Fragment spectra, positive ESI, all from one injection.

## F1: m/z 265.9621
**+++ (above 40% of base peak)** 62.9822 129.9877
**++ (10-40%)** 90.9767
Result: Likely inorganic or metal-containing ion. Estimated probability 0.80. It comes off at 158 s.

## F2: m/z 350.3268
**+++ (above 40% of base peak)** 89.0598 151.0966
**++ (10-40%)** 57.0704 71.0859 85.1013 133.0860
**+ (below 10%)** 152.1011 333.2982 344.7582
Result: Tentatively 2-[2-(2-tridecoxyethoxy)ethoxy]ethanol, CCCCCCCCCCCCCOCCOCCOCCO or a related isomer (C19H40O4, [M+NH4]+). Likely class: Organooxygen compounds. Estimated probability 0.52. It comes off at 162 s.
Structure candidates for C19H40O4 [M+NH4]+, most likely first: 2-[2-(2-tridecoxyethoxy)ethoxy]ethanol, CCCCCCCCCCCCCOCCOCCOCCO, p=0.35; 2-[2-[2-(11-methyldodecoxy)ethoxy]ethoxy]ethanol, CC(C)CCCCCCCCCCOCCOCCOCCO, p=0.07; other, p=0.58
Annotated peaks: 151.0966 = C6H15O4+ (loss of C13H29N); 85.1013 = C6H13+; 71.0859 = C5H11+; 57.0704 = C4H9+

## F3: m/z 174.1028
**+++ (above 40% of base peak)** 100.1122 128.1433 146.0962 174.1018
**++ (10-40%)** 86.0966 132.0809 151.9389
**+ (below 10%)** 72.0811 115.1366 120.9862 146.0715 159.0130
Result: Tentative composition C10H12N3+. This scan alone may not settle the call. It comes off at 156 s.

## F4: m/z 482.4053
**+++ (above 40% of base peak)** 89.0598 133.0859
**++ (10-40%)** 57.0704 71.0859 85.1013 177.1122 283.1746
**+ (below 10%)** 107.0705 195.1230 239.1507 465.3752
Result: C25H56NO7+; most likely C25H52O7 as [M+NH4]+. No structure assigned. Likely class: Organooxygen compounds. Estimated probability 0.90. It comes off at 162 s.
Structure candidates for C25H52O7 [M+NH4]+, most likely first: CCCCCCCCCCCCCOCCOCCOCCOCCOCCOCCO, p=0.28; CCCCCCCCCCCC(C)OCCOCCOCCOCCOCCOCCO (in silico), p=0.06; other, p=0.66
Annotated peaks: 283.1746 = C12H27O7+ (loss of C13H29N); 85.1013 = C6H13+; 71.0859 = C5H11+; 57.0704 = C4H9+

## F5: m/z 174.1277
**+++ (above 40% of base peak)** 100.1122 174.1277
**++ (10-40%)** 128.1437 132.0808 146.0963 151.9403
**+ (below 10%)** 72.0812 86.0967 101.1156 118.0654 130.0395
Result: Ion formula C12H16N+; adduct and structure open. It comes off at 156 s.

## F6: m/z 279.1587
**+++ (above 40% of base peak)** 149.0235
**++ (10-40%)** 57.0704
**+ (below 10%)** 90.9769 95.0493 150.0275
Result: Tentative formulas, best first: C16H23O4+, score 0.75. The first would be C16H22O4 as [M+H]+. Under C16H23O4+: assigned ions: 149.0235 C8H5O3+, 95.0493 C6H7O+, 57.0704 C4H9+. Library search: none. It comes off at 156 s.

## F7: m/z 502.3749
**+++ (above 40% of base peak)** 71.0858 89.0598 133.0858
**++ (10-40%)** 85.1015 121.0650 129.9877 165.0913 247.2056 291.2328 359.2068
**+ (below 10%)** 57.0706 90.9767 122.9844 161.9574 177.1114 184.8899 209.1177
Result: Tentatively CCCCCCCCCc1ccc(OCCOCCOCCOCCOCCOCCO)cc1 or a related isomer (C27H48O7, [M+NH4]+). Likely class: Benzene and substituted derivatives. Estimated probability 0.51. It comes off at 158 s.
Structure candidates for C27H48O7 [M+NH4]+, most likely first: CCCCCCC(C)(C)c1ccc(OCCOCCOCCOCCOCCOCCO)cc1, p=0.21; CCCCCCCCCc1ccc(OCCOCCOCCOCCOCCOCCO)cc1, p=0.14; other, p=0.65
Annotated peaks: 359.2068 = C18H31O7+ (loss of C9H21N); 247.2056 = C17H27O+; 209.1177 = C12H17O3+; 165.0913 = C10H13O2+; 121.0650 = C8H9O+; 85.1015 = C6H13+; 71.0858 = C5H11+; 57.0706 = C4H9+

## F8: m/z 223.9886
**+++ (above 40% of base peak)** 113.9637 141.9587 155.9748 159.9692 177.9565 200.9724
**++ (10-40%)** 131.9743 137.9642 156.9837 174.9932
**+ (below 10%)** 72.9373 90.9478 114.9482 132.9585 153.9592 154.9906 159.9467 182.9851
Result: Likely inorganic or metal-containing ion. Estimated probability 0.80. It comes off at 153 s.

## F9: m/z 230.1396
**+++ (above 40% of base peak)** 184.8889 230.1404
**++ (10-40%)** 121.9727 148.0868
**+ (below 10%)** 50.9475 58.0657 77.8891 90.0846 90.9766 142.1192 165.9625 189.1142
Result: Formula: undetermined. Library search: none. It comes off at 155 s.

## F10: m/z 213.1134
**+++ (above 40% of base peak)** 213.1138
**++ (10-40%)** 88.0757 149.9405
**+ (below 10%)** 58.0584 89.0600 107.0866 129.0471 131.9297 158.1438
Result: Formula: undetermined. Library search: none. It comes off at 155 s.

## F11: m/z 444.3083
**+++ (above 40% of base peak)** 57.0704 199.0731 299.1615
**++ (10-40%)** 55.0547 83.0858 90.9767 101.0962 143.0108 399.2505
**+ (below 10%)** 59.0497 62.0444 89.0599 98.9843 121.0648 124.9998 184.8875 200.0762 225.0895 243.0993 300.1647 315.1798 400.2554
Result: C20H47NO7P+; most likely C20H43O7P as [M+NH4]+. No structure assigned. Likely class: Organic phosphoric acids and derivatives. Estimated probability 0.88. It comes off at 154 s.
Annotated peaks: 399.2505 = C18H40O7P+ (loss of C2H7N); 299.1615 = C12H28O6P+ (loss of C8H19NO); 199.0731 = C6H16O5P+; 143.0108 = C2H8O5P+; 124.9998 = C2H6O4P+; 101.0962 = C6H13O+; 98.9843 = H4O4P+; 83.0858 = C6H11+; 59.0497 = C3H7O+; 57.0704 = C4H9+; 55.0547 = C4H7+

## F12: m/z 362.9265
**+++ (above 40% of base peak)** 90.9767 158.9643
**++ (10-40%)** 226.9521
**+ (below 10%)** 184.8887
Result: Likely inorganic or metal-containing ion. Estimated probability 0.80. It comes off at 152 s.

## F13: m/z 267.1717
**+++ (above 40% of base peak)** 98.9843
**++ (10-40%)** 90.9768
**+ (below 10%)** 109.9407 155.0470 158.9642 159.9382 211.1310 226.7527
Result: [M+H]+ of C12H27O4P, probably Tributyl phosphate, CCCCOP(=O)(OCCCC)OCCCC. Likely class: Organic phosphoric acids and derivatives. Estimated probability 0.74. It comes off at 152 s.
Structure candidates for C12H27O4P [M+H]+, most likely first: Tributyl phosphate, CCCCOP(=O)(OCCCC)OCCCC, p=0.74; other, p=0.26
Annotated peaks: 155.0470 = C4H12O4P+ (loss of C8H16); 98.9843 = H4O4P+ (loss of C12H24)

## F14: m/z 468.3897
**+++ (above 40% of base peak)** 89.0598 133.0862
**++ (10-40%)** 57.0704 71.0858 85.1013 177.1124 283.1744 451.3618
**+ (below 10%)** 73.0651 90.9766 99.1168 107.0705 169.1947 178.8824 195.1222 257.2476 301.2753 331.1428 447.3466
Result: Tentatively Hexaethylene glycol monododecyl ether, CCCCCCCCCCCCOCCOCCOCCOCCOCCOCCO or a related isomer (C24H50O7, [M+NH4]+). Likely class: Organooxygen compounds. Estimated probability 0.53. It comes off at 160 s.
Structure candidates for C24H50O7 [M+NH4]+, most likely first: Hexaethylene glycol monododecyl ether, CCCCCCCCCCCCOCCOCCOCCOCCOCCOCCO, p=0.34; other, p=0.66
Annotated peaks: 451.3618 = C24H51O7+ (loss of NH3); 283.1744 = C12H27O7+ (loss of C12H27N); 85.1013 = C6H13+; 73.0651 = C4H9O+; 71.0858 = C5H11+; 57.0704 = C4H9+

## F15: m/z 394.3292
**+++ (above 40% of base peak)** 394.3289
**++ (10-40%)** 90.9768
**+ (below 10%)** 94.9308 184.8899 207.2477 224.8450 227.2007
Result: Ion formula C22H45NNaO3+; adduct and structure open. This ion alone may not settle the call. It comes off at 155 s.
